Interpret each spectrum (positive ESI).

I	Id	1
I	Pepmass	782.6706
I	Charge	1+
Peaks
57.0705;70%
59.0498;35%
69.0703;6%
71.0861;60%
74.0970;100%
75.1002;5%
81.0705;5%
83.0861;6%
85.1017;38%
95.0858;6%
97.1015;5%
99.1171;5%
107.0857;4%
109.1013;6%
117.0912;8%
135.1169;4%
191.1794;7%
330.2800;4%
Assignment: Best ion formula, uncertain: C43H92NO10+. Confidence 0.78. Retention time: 649 s.
Assigned peaks: 330.2800 C22H36NO+; 191.1794 C14H23+; 135.1169 C10H15+; 117.0912 C6H13O2+; 109.1013 C8H13+; 99.1171 C7H15+; 97.1015 C7H13+; 95.0858 C7H11+; 85.1017 C6H13+; 83.0861 C6H11+; 81.0705 C6H9+; 71.0861 C5H11+; 69.0703 C5H9+; 59.0498 C3H7O+; 57.0705 C4H9+

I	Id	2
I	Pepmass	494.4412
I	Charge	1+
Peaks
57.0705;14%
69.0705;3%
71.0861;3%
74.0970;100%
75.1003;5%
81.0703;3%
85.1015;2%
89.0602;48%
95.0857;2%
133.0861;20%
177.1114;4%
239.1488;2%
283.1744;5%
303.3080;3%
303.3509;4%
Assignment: Best ion formula, uncertain: C27H60NO6+. Confidence 0.81. Retention time: 649 s.
Assigned peaks: 57.0705 C4H9+

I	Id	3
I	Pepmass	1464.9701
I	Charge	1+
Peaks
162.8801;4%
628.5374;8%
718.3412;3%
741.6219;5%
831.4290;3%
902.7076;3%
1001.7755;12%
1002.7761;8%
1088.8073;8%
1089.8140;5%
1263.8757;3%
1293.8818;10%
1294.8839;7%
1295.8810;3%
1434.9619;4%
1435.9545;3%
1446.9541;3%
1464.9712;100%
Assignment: Neutral losses: CH2O to 1434.9619. Retention time: 649 s.

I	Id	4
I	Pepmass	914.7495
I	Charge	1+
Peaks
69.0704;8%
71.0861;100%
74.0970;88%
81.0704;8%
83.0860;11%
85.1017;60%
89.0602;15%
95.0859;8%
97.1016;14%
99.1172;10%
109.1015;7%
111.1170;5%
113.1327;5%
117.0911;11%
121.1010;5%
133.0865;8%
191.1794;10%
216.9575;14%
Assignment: Fragments with one fitting formula: 117.0911 C6H13O2+, 109.1015 C8H13+, 99.1172 C7H15+, 97.1016 C7H13+, 95.0859 C7H11+, 89.0602 C4H9O2+, 85.1017 C6H13+, 83.0860 C6H11+, 81.0704 C6H9+, 74.0970 C4H12N+, 71.0861 C5H11+, 69.0704 C5H9+. Retention time: 650 s.

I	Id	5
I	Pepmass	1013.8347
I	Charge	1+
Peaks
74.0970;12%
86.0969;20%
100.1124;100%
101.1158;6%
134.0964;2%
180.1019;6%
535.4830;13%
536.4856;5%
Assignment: Fragments with one fitting formula: 100.1124 C6H14N+, 86.0969 C5H12N+, 74.0970 C4H12N+. Retention time: 650 s.

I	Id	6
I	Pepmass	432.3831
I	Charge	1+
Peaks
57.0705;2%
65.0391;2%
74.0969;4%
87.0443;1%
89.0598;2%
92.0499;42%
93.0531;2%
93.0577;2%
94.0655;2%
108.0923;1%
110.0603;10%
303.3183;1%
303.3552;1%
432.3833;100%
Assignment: Tentatively the lipid FA 22:0 ester of 3-pyridinemethanol (C28H49NO2, [M+H]+). Confidence 0.51. Retention time: 651 s.
Assigned peaks: 432.3833 C28H50NO2+ (precursor); 110.0603 C6H8NO+; 94.0655 C6H8N+; 92.0499 C6H6N+; 74.0969 C4H12N+; 65.0391 C5H5+; 57.0705 C4H9+

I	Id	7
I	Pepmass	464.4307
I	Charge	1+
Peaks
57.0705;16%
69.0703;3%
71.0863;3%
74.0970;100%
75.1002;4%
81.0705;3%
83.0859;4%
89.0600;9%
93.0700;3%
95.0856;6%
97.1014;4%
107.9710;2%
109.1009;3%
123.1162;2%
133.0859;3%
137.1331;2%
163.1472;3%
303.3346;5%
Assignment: Composition C26H58NO5+; not identified further. Class: Organooxygen compounds. A better scan would help confirm this. Confidence 0.94. Retention time: 652 s.
Assigned peaks: 95.0856 C7H11+; 57.0705 C4H9+

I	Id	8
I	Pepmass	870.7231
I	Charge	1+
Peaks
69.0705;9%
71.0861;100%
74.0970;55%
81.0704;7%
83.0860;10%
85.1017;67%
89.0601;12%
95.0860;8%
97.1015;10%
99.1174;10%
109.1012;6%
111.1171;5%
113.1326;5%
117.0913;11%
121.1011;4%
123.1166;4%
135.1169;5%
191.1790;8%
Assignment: Fragments with one fitting formula: 117.0913 C6H13O2+, 113.1326 C8H17+, 109.1012 C8H13+, 99.1174 C7H15+, 97.1015 C7H13+, 95.0860 C7H11+, 89.0601 C4H9O2+, 85.1017 C6H13+, 83.0860 C6H11+, 81.0704 C6H9+, 74.0970 C4H12N+, 71.0861 C5H11+. Retention time: 653 s.

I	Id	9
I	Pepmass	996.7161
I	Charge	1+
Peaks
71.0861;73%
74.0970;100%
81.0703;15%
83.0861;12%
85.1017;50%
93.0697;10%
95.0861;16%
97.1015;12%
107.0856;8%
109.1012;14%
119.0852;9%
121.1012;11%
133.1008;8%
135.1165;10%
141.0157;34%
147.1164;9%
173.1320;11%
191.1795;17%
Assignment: Fragments with one fitting formula: 109.1012 C8H13+, 107.0856 C8H11+, 97.1015 C7H13+, 95.0861 C7H11+, 93.0697 C7H9+, 85.1017 C6H13+, 83.0861 C6H11+, 81.0703 C6H9+, 74.0970 C4H12N+, 71.0861 C5H11+. Retention time: 653 s.

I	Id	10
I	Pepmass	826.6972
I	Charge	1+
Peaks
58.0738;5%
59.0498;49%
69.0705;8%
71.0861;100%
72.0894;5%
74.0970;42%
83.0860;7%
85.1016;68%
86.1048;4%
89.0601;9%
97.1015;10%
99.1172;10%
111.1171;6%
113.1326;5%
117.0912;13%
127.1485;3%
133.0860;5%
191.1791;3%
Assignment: Fragments with one fitting formula: 117.0912 C6H13O2+, 113.1326 C8H17+, 111.1171 C8H15+, 99.1172 C7H15+, 97.1015 C7H13+, 89.0601 C4H9O2+, 85.1016 C6H13+, 83.0860 C6H11+, 74.0970 C4H12N+, 71.0861 C5H11+, 69.0705 C5H9+. Retention time: 654 s.

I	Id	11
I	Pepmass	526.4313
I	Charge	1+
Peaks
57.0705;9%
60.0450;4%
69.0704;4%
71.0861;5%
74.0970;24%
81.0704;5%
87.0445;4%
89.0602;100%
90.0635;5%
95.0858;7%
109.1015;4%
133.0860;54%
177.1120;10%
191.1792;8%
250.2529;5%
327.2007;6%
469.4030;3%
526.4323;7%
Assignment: Best ion formula, uncertain: C27H60NO8+. Class: Organooxygen compounds. Confidence 0.62. Retention time: 654 s.
Assigned peaks: 526.4323 C27H60NO8+ (precursor); 250.2529 C17H32N+; 191.1792 C14H23+; 109.1015 C8H13+; 95.0858 C7H11+; 87.0445 C4H7O2+; 81.0704 C6H9+; 71.0861 C5H11+; 69.0704 C5H9+; 57.0705 C4H9+

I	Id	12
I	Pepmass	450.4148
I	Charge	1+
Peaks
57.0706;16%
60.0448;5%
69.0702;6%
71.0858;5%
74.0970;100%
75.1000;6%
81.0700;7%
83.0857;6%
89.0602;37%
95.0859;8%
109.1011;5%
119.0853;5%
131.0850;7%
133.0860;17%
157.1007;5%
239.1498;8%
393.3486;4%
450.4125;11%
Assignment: Best ion formula, uncertain: C25H56NO5+. Confidence 0.66. Retention time: 655 s.
Assigned peaks: 450.4125 C25H56NO5+ (precursor); 131.0850 C10H11+; 119.0853 C9H11+; 109.1011 C8H13+; 95.0859 C7H11+; 83.0857 C6H11+; 81.0700 C6H9+; 71.0858 C5H11+; 69.0702 C5H9+; 57.0706 C4H9+

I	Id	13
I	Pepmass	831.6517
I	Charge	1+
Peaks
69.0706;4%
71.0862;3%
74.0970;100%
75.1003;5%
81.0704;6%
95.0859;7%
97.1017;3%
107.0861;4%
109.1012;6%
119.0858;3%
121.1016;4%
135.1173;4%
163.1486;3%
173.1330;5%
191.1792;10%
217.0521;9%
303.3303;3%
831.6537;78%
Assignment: Fragments with one fitting formula: 109.1012 C8H13+, 95.0859 C7H11+, 81.0704 C6H9+, 74.0970 C4H12N+. Retention time: 656 s.

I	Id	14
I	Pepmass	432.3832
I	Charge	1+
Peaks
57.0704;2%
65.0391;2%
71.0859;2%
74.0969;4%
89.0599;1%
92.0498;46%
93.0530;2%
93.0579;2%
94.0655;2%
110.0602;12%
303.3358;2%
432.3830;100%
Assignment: Tentatively the lipid FA 22:0 ester of 3-pyridinemethanol (C28H49NO2, [M+H]+). Confidence 0.51. Retention time: 657 s.
Assigned peaks: 432.3830 C28H50NO2+ (precursor); 110.0602 C6H8NO+; 92.0498 C6H6N+; 74.0969 C4H12N+; 71.0859 C5H11+; 65.0391 C5H5+; 57.0704 C4H9+

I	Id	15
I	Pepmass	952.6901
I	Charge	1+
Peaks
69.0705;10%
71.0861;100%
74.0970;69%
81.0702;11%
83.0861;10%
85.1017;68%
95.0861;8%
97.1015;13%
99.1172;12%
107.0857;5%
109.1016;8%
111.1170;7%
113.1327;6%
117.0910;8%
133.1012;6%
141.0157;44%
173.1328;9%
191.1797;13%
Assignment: Fragments with one fitting formula: 173.1328 C13H17+, 117.0910 C6H13O2+, 113.1327 C8H17+, 111.1170 C8H15+, 109.1016 C8H13+, 107.0857 C8H11+, 99.1172 C7H15+, 97.1015 C7H13+, 95.0861 C7H11+, 85.1017 C6H13+, 83.0861 C6H11+, 81.0702 C6H9+, 74.0970 C4H12N+, 71.0861 C5H11+. Retention time: 657 s.

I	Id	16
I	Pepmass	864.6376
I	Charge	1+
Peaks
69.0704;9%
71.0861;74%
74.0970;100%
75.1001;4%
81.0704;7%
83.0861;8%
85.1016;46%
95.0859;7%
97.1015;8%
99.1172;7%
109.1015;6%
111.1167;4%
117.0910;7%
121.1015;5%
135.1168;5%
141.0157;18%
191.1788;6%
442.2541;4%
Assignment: Fragments with one fitting formula: 117.0910 C6H13O2+, 109.1015 C8H13+, 99.1172 C7H15+, 97.1015 C7H13+, 95.0859 C7H11+, 85.1016 C6H13+, 83.0861 C6H11+, 81.0704 C6H9+, 74.0970 C4H12N+, 71.0861 C5H11+, 69.0704 C5H9+. Retention time: 658 s.

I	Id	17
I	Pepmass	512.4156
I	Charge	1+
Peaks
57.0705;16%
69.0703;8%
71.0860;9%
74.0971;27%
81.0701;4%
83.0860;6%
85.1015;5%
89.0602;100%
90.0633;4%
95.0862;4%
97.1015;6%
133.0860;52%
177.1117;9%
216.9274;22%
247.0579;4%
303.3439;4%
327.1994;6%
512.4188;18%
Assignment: Best ion formula, uncertain: C26H58NO8+. Class: Organooxygen compounds. Confidence 0.89. Retention time: 658 s.
Assigned peaks: 512.4188 C26H58NO8+ (precursor); 177.1117 C8H17O4+; 97.1015 C7H13+; 95.0862 C7H11+; 89.0602 C4H9O2+; 85.1015 C6H13+; 83.0860 C6H11+; 81.0701 C6H9+; 71.0860 C5H11+; 69.0703 C5H9+; 57.0705 C4H9+

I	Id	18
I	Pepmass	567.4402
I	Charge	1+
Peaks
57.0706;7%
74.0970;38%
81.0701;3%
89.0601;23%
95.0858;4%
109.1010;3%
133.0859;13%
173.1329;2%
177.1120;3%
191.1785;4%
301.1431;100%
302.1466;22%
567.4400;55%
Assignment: Fragments with one fitting formula: 89.0601 C4H9O2+, 74.0970 C4H12N+. Retention time: 658 s.

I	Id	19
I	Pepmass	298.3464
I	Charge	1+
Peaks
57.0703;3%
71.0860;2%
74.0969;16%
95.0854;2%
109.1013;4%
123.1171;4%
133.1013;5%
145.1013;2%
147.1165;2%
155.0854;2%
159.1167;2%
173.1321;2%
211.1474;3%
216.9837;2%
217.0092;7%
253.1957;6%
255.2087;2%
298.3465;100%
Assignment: Composition C20H44N+; not identified further. Retention time: 659 s.

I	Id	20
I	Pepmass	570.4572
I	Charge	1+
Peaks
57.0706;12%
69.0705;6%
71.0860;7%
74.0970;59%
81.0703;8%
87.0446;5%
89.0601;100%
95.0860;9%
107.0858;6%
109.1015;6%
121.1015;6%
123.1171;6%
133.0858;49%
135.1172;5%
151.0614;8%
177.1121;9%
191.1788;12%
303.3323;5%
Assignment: Best ion formula, uncertain: C29H64NO9+. Class: Organooxygen compounds. A better scan would help confirm this. Confidence 0.82. Retention time: 659 s.
Assigned peaks: 177.1121 C8H17O4+; 135.1172 C10H15+; 123.1171 C9H15+; 109.1015 C8H13+; 107.0858 C8H11+; 95.0860 C7H11+; 89.0601 C4H9O2+; 87.0446 C4H7O2+; 81.0703 C6H9+; 71.0860 C5H11+; 69.0705 C5H9+; 57.0706 C4H9+

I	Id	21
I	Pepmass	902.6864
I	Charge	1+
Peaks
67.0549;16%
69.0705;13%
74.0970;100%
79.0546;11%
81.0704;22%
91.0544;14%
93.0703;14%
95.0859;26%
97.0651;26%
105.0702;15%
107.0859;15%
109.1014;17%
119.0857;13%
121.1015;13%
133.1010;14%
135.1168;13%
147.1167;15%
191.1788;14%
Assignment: Fragments with one fitting formula: 147.1167 C11H15+, 135.1168 C10H15+, 119.0857 C9H11+, 109.1014 C8H13+, 107.0859 C8H11+, 105.0702 C8H9+, 97.0651 C6H9O+, 95.0859 C7H11+, 93.0703 C7H9+, 91.0544 C7H7+, 81.0704 C6H9+, 79.0546 C6H7+, 74.0970 C4H12N+, 69.0705 C5H9+. Retention time: 659 s.

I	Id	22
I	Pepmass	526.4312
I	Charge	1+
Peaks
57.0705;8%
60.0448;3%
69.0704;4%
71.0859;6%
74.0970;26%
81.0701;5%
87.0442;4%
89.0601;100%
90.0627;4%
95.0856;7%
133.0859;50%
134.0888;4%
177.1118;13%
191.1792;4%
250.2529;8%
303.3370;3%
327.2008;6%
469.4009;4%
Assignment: Best ion formula, uncertain: C27H60NO8+. Confidence 0.62. Retention time: 660 s.
Assigned peaks: 250.2529 C17H32N+; 95.0856 C7H11+; 87.0442 C4H7O2+; 81.0701 C6H9+; 71.0859 C5H11+; 57.0705 C4H9+

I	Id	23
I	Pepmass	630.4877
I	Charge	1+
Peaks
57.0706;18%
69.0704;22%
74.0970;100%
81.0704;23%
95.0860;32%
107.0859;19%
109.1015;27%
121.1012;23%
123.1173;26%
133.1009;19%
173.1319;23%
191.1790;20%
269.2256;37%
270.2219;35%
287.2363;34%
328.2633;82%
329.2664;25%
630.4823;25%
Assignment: Best ion formula, uncertain: C42H64NO3+. Another ion of the same compound would help confirm this. Confidence 0.78. Retention time: 660 s.
Assigned peaks: 630.4823 C42H64NO3+ (precursor); 328.2633 C22H34NO+; 270.2219 C19H28N+; 191.1790 C14H23+; 173.1319 C13H17+; 123.1173 C9H15+; 109.1015 C8H13+; 107.0859 C8H11+; 95.0860 C7H11+; 81.0704 C6H9+; 74.0970 C4H12N+; 69.0704 C5H9+; 57.0706 C4H9+

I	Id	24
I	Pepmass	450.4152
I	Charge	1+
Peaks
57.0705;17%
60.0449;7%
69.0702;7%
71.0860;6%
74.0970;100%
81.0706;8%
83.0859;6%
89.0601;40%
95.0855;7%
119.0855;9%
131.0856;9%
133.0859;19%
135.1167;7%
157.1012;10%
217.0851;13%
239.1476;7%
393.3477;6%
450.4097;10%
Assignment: Fragments with one fitting formula: 157.1012 C12H13+, 135.1167 C10H15+, 131.0856 C10H11+, 119.0855 C9H11+, 95.0855 C7H11+, 89.0601 C4H9O2+, 83.0859 C6H11+, 74.0970 C4H12N+, 71.0860 C5H11+, 69.0702 C5H9+, 60.0449 C2H6NO+. Retention time: 661 s.

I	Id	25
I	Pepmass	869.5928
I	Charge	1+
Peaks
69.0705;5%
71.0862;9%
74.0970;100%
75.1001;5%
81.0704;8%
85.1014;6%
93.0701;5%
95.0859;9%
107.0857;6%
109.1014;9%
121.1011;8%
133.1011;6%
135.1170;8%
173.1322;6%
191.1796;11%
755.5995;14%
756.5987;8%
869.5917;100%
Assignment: Fragments with one fitting formula: 135.1170 C10H15+, 109.1014 C8H13+, 107.0857 C8H11+, 95.0859 C7H11+, 93.0701 C7H9+, 85.1014 C6H13+, 81.0704 C6H9+, 74.0970 C4H12N+. Retention time: 662 s.

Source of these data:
Source given for the study: environmental samples
Instrument: Q Exactive HF
Preparation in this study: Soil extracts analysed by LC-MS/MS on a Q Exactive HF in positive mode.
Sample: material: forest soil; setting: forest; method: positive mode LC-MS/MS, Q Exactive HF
Title: Tuebingen Forest Soil Meta-Metabolome
